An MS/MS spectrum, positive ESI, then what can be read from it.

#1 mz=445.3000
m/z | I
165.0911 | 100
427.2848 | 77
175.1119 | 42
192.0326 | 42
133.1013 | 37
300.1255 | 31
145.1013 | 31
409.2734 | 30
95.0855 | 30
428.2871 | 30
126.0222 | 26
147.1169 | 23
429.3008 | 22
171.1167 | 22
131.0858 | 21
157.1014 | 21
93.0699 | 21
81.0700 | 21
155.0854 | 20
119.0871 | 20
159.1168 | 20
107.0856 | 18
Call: Best ion formula, uncertain: C21H41N4O6+. This spectrum alone may not be enough to confirm it. Confidence 0.69. Elutes at 3.7 min.

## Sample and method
Organism: Mus musculus
MS platform: Q Exactive
Run details: health: healthy; time: age 10.5 weeks; material: feces; method: RPLC positive mode Q Exactive; treatment: air (control); genotype: Ldlr knockout; medium: high-fat diet
Study: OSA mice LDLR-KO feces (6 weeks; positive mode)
